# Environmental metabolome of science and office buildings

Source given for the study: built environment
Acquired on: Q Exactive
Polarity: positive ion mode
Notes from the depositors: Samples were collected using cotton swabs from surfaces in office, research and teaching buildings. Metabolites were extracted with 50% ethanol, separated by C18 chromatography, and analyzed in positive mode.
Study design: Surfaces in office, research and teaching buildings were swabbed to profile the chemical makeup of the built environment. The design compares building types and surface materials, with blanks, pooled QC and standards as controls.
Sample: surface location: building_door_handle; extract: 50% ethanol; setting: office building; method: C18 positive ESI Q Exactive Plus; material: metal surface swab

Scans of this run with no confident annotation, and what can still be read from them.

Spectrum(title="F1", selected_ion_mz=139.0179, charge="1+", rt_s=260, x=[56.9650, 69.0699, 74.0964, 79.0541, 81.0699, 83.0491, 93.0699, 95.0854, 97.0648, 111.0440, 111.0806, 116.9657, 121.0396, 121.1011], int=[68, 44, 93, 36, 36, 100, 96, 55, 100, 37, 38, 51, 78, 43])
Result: Unassigned.

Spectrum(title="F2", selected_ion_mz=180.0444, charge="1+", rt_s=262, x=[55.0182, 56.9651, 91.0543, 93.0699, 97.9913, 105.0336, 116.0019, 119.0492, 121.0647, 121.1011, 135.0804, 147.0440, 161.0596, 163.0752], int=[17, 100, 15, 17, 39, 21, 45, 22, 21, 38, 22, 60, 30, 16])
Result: Low-mass fragments fit 55.0182 C3H3O+.

Spectrum(title="F3", selected_ion_mz=171.1492, charge="1+", rt_s=263, x=[72.0444, 83.0855, 84.0443, 89.0709, 97.0075, 107.0855, 120.0236, 125.0960, 130.0078, 130.0498, 148.0183, 148.9768, 153.0911, 171.1491], int=[26, 9, 9, 52, 6, 7, 6, 6, 8, 17, 19, 13, 7, 100], ion=["C3H6NO+ (loss of C6H13N)", "C6H11+ (loss of C3H8N2O)", "C4H6NO+ (loss of C5H13N)", "C3H9N2O+ (loss of C6H10)", "", "C8H11+ (loss of CH8N2O)", "", "C8H13O+ (loss of CH6N2)", "", "", "", "", "", "precursor"])
Result: C9H19N2O+; most likely C9H18N2O as [M+H]+. No structure assigned. Estimated probability 0.88.
Candidates for C9H18N2O [M+H]+, with the chance of each: 3-Cyclohexyl-1,1-dimethylurea, CN(C)C(=O)NC1CCCCC1 (14%); something else (86%)

Spectrum(title="F4", selected_ion_mz=309.2056, charge="1+", rt_s=263, x=[99.0440, 107.0491, 133.0647, 137.0597, 141.1273, 147.0803, 161.0596, 162.0674, 185.0960, 235.0751, 267.1014, 277.1222, 291.1952, 309.2050], int=[58, 82, 82, 99, 62, 37, 68, 100, 37, 75, 41, 37, 55, 48], ion=["C5H7O2+", "C7H7O+", "C9H9O+ (loss of C9H20O3)", "C8H9O2+ (loss of C10H20O2)", "C9H17O+ (loss of C9H12O3)", "C10H11O+ (loss of C8H18O3)", "C10H9O2+ (loss of C8H20O2)", "C10H10O2+•", "", "", "", "", "C18H27O3+ (loss of H2O)", "precursor"])
Result: Tentative composition C18H29O4+. Estimated probability 0.79.

Spectrum(title="F5", selected_ion_mz=301.1066, charge="1+", rt_s=263, x=[71.0492, 83.0855, 99.0440, 111.0804, 125.0962, 153.0887, 175.0965, 181.0646, 195.0804, 213.0908, 226.0622, 241.0856, 261.1094, 301.1065], int=[16, 18, 7, 12, 7, 9, 17, 12, 8, 11, 6, 14, 22, 100], ion=["C4H7O+", "C6H11+", "C5H7O2+", "C7H11O+ (loss of C10H6O4)", "", "", "", "C13H9O+ (loss of C4H8O4)", "C14H11O+ (loss of C3H6O4)", "C14H13O2+ (loss of C3H4O3)", "C14H10O3+•", "C15H13O3+ (loss of C2H4O2)", "", "precursor"])
Result: Tentative composition C17H17O5+. Estimated probability 0.54.

Spectrum(title="F6", selected_ion_mz=271.0964, charge="1+", rt_s=264, x=[81.0699, 95.0855, 97.1012, 101.0598, 111.0440, 119.0491, 125.0960, 165.0698, 183.0804, 193.0639, 211.0753, 221.0596, 239.0700, 271.0963], int=[9, 10, 11, 10, 18, 10, 10, 25, 38, 12, 36, 13, 9, 100], ion=["C6H9+ (loss of C10H6O4)", "", "", "C5H9O2+ (loss of C11H6O2)", "C6H7O2+ (loss of C10H8O2)", "C8H7O+ (loss of C8H8O3)", "", "C13H9+ (loss of C3H6O4)", "C13H11O+ (loss of C3H4O3)", "C14H9O+ (loss of C2H6O3)", "C14H11O2+ (loss of C2H4O2)", "C15H9O2+ (loss of CH6O2)", "C15H11O3+ (loss of CH4O)", "precursor"])
Result: C16H15O4+; most likely C16H14O4 as [M+H]+. No structure assigned. Estimated probability 0.75.
Candidates for C16H14O4 [M+H]+, with the chance of each: COc1cc(C=Cc2ccc(O)c(C=O)c2)ccc1O (11%); COc1cc(C=Cc2ccc(O)cc2)cc(C=O)c1O (in silico) (5%); something else (84%)

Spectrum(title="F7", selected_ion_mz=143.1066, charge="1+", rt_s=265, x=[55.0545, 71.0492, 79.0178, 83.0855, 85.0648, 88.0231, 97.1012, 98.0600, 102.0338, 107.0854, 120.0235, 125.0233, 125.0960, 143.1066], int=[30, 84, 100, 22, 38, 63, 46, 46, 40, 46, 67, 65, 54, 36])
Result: C8H15O2+; most likely C8H14O2 as [M+H]+. No structure assigned.

Spectrum(title="F8", selected_ion_mz=357.2246, charge="1+", rt_s=268, x=[67.0543, 81.0699, 83.0855, 95.0855, 97.1012, 125.0960, 127.0753, 137.0597, 167.0703, 203.0703, 254.2112, 307.0967, 327.1228, 357.2249], int=[3, 2, 2, 5, 2, 3, 2, 5, 3, 3, 7, 3, 3, 100], ion=["C5H7+", "C6H9+", "C6H11+", "C7H11+", "C7H13+", "C8H13O+", "C7H11O2+", "C8H9O2+", "C9H11O3+ (loss of C8H23NaO3)", "", "", "", "", "precursor"])
Result: Tentative composition C17H34NaO6+. Another ion of the same compound would help confirm this. Estimated probability 0.82.

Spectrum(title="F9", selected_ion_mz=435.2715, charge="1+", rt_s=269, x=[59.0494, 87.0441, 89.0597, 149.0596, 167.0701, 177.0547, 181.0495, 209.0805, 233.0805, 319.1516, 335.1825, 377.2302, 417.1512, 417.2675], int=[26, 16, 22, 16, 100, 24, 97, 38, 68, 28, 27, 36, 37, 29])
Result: Tentative formulas, best first: C23H40NaO6+ (82% of fragment height). Low-mass fragments fit 167.0701 C9H11O3+, 89.0597 C4H9O2+, 87.0441 C4H7O2+, 59.0494 C3H7O+.

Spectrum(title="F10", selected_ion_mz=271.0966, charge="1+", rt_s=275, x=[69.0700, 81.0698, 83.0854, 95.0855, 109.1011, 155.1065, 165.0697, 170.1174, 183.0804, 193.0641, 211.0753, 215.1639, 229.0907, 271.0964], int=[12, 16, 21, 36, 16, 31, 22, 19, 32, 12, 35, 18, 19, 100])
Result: C16H15O4+; most likely C16H14O4 as [M+H]+. No structure assigned.

Spectrum(title="F11", selected_ion_mz=171.1491, charge="1+", rt_s=276, x=[55.0545, 72.0444, 83.0854, 84.0444, 89.0709, 97.0076, 107.0855, 125.0960, 130.0078, 130.0498, 148.0183, 148.9770, 153.0909, 171.1491], int=[6, 29, 10, 10, 55, 6, 6, 7, 6, 18, 15, 12, 7, 100], ion=["C4H7+ (loss of C5H12N2O)", "C3H6NO+ (loss of C6H13N)", "C6H11+ (loss of C3H8N2O)", "C4H6NO+ (loss of C5H13N)", "C3H9N2O+ (loss of C6H10)", "", "C8H11+ (loss of CH8N2O)", "C8H13O+ (loss of CH6N2)", "", "", "", "", "", "precursor"])
Result: C9H19N2O+; most likely C9H18N2O as [M+H]+. No structure assigned. Estimated probability 0.89.
Candidates for C9H18N2O [M+H]+, with the chance of each: 3-Cyclohexyl-1,1-dimethylurea, CN(C)C(=O)NC1CCCCC1 (14%); something else (86%)

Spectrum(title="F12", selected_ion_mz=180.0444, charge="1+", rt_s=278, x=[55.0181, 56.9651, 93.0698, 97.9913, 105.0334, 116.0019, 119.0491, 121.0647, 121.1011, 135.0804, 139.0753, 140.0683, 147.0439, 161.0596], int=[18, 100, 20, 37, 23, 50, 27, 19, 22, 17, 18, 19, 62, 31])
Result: Likely calcium adduct ion: CaC6H10N3O+. A better scan would help confirm this. Estimated probability 0.92.

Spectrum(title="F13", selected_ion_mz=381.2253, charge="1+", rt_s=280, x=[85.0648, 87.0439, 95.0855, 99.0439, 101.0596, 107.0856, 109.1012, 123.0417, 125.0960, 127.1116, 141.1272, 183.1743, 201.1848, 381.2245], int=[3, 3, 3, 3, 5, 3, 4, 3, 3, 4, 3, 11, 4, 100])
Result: Tentative formulas, best first: C19H34NaO6+ (100% of fragment height). Low-mass fragments fit 141.1272 C9H17O+, 127.1116 C8H15O+, 125.0960 C8H13O+, 109.1012 C8H13+, 107.0856 C8H11+, 101.0596 C5H9O2+, 99.0439 C5H7O2+, 95.0855 C7H11+, 87.0439 C4H7O2+, 85.0648 C5H9O+.

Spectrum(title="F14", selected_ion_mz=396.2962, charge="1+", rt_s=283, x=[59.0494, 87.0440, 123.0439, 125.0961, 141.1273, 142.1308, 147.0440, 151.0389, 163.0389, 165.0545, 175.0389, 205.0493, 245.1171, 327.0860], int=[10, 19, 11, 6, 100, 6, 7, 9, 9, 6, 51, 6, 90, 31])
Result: Low-mass fragments fit 141.1273 C9H17O+, 125.0961 C8H13O+, 123.0439 C7H7O2+, 87.0440 C4H7O2+, 59.0494 C3H7O+.

Spectrum(title="F15", selected_ion_mz=354.3364, charge="1+", rt_s=284, x=[71.0491, 81.0698, 83.0854, 89.0596, 91.0542, 93.0698, 95.0855, 99.0440, 125.0960, 175.1110, 200.2007, 235.1323, 323.0907, 354.3362], int=[2, 1, 1, 1, 1, 1, 2, 1, 1, 1, 4, 1, 1, 100], ion=["C4H7O+", "C6H9+", "C6H11+", "", "C7H7+", "C7H9+", "C7H11+", "C5H7O2+", "C8H13O+", "", "C12H26NO+ (loss of C10H18O)", "", "", "precursor"])
Result: Tentative composition C22H44NO2+. Estimated probability 0.72.

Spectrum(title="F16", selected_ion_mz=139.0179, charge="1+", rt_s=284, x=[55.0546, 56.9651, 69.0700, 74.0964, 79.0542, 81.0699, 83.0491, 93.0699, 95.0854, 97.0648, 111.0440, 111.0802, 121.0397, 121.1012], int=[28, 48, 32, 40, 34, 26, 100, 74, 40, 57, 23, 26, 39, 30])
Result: Low-mass fragments fit 55.0546 C4H7+.

Spectrum(title="F17", selected_ion_mz=301.1069, charge="1+", rt_s=288, x=[57.0701, 81.0698, 83.0855, 95.0854, 109.1011, 160.0966, 163.1479, 181.0645, 213.0910, 237.1846, 241.0858, 245.1744, 265.1797, 301.1067], int=[13, 17, 12, 16, 11, 19, 13, 14, 12, 10, 17, 17, 12, 100], ion=["C4H9+", "C6H9+", "C6H11+", "C7H11+", "", "", "", "C13H9O+ (loss of C4H8O4)", "C14H13O2+ (loss of C3H4O3)", "", "C15H13O3+ (loss of C2H4O2)", "", "", "precursor"])
Result: Tentative composition C17H17O5+. A better scan would help confirm this. Estimated probability 0.87.

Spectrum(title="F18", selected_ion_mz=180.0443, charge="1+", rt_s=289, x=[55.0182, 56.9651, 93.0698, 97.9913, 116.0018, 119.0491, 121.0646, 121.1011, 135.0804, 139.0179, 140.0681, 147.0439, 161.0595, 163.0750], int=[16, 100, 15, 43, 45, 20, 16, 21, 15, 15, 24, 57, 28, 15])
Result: Low-mass fragments fit 55.0182 C3H3O+.

Spectrum(title="F19", selected_ion_mz=331.1173, charge="1+", rt_s=295, x=[81.0698, 91.0542, 95.0855, 97.0647, 137.0597, 149.0597, 183.0802, 211.0752, 225.0909, 228.0779, 238.0624, 243.1015, 271.0963, 331.1171], int=[5, 5, 5, 5, 7, 11, 5, 8, 4, 4, 5, 5, 6, 100], ion=["C6H9+", "C7H7+", "C7H11+", "C6H9O+", "C8H9O2+ (loss of C10H10O4)", "C9H9O2+ (loss of C9H10O4)", "C13H11O+ (loss of C5H8O5)", "C14H11O2+ (loss of C4H8O4)", "C15H13O2+ (loss of C3H6O4)", "C14H12O3+•", "C15H10O3+•", "C15H15O3+ (loss of C3H4O3)", "C16H15O4+ (loss of C2H4O2)", "precursor"])
Result: C18H19O6+; most likely C18H18O6 as [M+H]+. No structure assigned. Estimated probability 0.79.
Candidates for C18H18O6 [M+H]+, with the chance of each: COc1cc(C(C=O)=Cc2cc(OC)c(O)c(OC)c2)ccc1O (in silico) (8%); Dehydrodiveratraldehyde, COc1cc(C=O)cc(-c2cc(C=O)cc(OC)c2OC)c1OC (3%); something else (89%)

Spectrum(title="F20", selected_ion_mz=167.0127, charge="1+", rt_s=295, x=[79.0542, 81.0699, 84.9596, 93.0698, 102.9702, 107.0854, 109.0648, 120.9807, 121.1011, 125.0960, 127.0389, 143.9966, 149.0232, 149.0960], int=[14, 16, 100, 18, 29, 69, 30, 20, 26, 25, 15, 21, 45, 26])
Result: Reads as inorganic or metal-containing ion. A better scan would help confirm this. Estimated probability 0.78.

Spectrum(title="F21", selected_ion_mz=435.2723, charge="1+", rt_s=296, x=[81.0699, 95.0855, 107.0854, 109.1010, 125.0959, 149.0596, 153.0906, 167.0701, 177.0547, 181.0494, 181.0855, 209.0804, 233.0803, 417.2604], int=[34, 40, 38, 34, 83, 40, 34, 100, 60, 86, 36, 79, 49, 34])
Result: Low-mass fragments fit 125.0959 C8H13O+, 109.1010 C8H13+, 107.0854 C8H11+, 95.0855 C7H11+, 81.0699 C6H9+.

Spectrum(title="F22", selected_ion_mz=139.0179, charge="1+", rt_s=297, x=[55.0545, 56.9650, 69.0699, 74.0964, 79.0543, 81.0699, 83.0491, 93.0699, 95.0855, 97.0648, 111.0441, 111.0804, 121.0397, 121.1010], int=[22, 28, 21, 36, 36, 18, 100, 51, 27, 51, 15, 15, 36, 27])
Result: Low-mass fragments fit 55.0545 C4H7+.

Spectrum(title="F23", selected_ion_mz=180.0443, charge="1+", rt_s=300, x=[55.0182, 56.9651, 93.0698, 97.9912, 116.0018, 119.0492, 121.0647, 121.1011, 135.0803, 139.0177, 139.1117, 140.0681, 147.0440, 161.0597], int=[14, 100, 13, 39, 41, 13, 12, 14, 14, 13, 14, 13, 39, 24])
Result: Low-mass fragments fit 55.0182 C3H3O+.

Spectrum(title="F24", selected_ion_mz=284.2947, charge="1+", rt_s=302, x=[71.0491, 81.0699, 83.0855, 95.0855, 97.1012, 109.1011, 111.0804, 125.0961, 127.1117, 189.1121, 203.1794, 249.1848, 267.1948, 284.2944], int=[20, 11, 7, 14, 10, 14, 8, 13, 66, 9, 15, 12, 9, 100], ion=["C4H7O+", "C6H9+", "C6H11+", "C7H11+ (loss of C11H27NO)", "C7H13+ (loss of C11H25NO)", "C8H13+ (loss of C10H25NO)", "C7H11O+ (loss of C11H27N)", "C8H13O+ (loss of C10H25N)", "C8H15O+ (loss of C10H23N)", "", "", "", "", "precursor"])
Result: Tentative composition C18H38NO+. Estimated probability 0.79.

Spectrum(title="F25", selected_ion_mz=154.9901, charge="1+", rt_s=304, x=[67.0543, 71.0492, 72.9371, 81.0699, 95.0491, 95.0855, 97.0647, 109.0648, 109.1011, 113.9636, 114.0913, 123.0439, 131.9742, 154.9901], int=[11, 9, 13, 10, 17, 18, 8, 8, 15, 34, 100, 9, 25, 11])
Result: Likely iron adduct ion: FeC4H7N2O+. A better scan would help confirm this. Estimated probability 0.87.

Spectrum(title="F26", selected_ion_mz=399.2363, charge="1+", rt_s=305, x=[55.0545, 67.0543, 81.0698, 83.0854, 93.0698, 95.0855, 97.1011, 107.0855, 109.1011, 125.0960, 173.1172, 189.1120, 227.1274, 399.2373], int=[12, 41, 15, 18, 8, 12, 38, 13, 64, 49, 17, 43, 24, 100], ion=["C4H7+", "C5H7+", "C6H9+", "C6H11+", "C7H9+", "C7H11+", "C7H13+", "C8H11+", "C8H13+", "C8H13O+", "C9H17O3+", "C9H17O4+", "C12H19O4+ (loss of C9H16O3)", "precursor"])
Result: C21H35O7+; most likely C21H34O7 as [M+H]+. No structure assigned. A better scan would help confirm this. Estimated probability 0.80.

Spectrum(title="F27", selected_ion_mz=285.2059, charge="1+", rt_s=310, x=[81.0699, 83.0854, 95.0855, 99.0803, 109.1011, 111.0804, 121.1010, 188.1279, 203.1792, 221.1898, 240.2319, 249.1846, 253.0858, 267.1952], int=[19, 11, 21, 23, 15, 14, 13, 14, 25, 11, 100, 24, 13, 49], ion=["C6H9+", "C6H11+", "C7H11+ (loss of C9H18O4)", "C6H11O+ (loss of C10H18O3)", "C8H13+ (loss of C8H16O4)", "C7H11O+ (loss of C9H18O3)", "C9H13+ (loss of C7H16O4)", "", "C15H23+ (loss of CH6O4)", "C15H25O+ (loss of CH2O2 + H2O)", "", "C16H25O2+ (loss of 2 H2O)", "", "C16H27O3+ (loss of H2O)"])
Result: The ion is C16H29O4+. Estimated probability 1.00.

Spectrum(title="F28", selected_ion_mz=317.1954, charge="1+", rt_s=312, x=[57.0701, 69.0699, 81.0698, 83.0855, 87.0440, 93.0698, 95.0855, 107.0855, 109.1012, 111.0804, 115.0389, 149.1323, 167.1429, 185.1535], int=[18, 21, 23, 24, 66, 17, 23, 18, 18, 16, 100, 52, 67, 28], ion=["C4H9+", "C5H9+", "C6H9+", "C6H11+", "C4H7O2+", "C7H9+", "C7H11+", "C8H11+", "C8H13+", "C7H11O+", "C5H7O3+", "C11H17+ (loss of C5H12O6)", "C11H19O+ (loss of C5H10O5)", "C11H21O2+ (loss of C5H8O4)"])
Result: Tentative composition C16H29O6+. Estimated probability 0.64.

Spectrum(title="F29", selected_ion_mz=354.3361, charge="1+", rt_s=313, x=[71.0492, 71.0856, 81.0699, 85.0648, 93.0698, 95.0855, 99.0804, 107.0855, 121.1011, 155.1429, 156.1464, 167.1066, 200.2008, 354.3363], int=[4, 10, 8, 8, 5, 10, 13, 13, 5, 90, 6, 18, 9, 100], ion=["C4H7O+", "C5H11+", "C6H9+", "C5H9O+", "C7H9+", "C7H11+", "C6H11O+", "C8H11+", "C9H13+", "C10H19O+ (loss of C12H25NO)", "", "C10H15O2+ (loss of C12H29N)", "C12H26NO+ (loss of C10H18O)", "precursor"])
Result: Tentative composition C22H44NO2+. Estimated probability 0.56.
